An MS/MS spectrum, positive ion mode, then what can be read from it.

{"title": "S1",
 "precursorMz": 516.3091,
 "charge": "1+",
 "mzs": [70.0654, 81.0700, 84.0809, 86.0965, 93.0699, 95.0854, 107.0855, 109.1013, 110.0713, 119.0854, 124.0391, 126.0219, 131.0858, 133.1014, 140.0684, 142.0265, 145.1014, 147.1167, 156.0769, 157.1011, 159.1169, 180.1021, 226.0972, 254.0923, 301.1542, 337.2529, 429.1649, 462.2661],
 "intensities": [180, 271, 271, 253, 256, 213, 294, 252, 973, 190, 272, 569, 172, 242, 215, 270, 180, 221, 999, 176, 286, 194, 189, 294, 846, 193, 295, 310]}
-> Small ions: 159.1169 C12H15+, 157.1011 C12H13+, 147.1167 C11H15+, 145.1014 C11H13+, 131.0858 C10H11+, 119.0854 C9H11+, 109.1013 C8H13+, 107.0855 C8H11+, 95.0854 C7H11+, 93.0699 C7H9+, 86.0965 C5H12N+, 84.0809 C5H10N+, 81.0700 C6H9+, 70.0654 C4H8N+. It comes off at 3.4 min.

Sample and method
Organism: Mus musculus
MS platform: Q Exactive
Preparation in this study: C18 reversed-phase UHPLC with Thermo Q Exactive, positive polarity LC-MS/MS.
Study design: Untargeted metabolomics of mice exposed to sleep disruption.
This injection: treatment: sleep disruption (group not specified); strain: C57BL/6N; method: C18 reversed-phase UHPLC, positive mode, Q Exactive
Dataset: ONR MouseStudy
Tags: Sleep disruption
Repository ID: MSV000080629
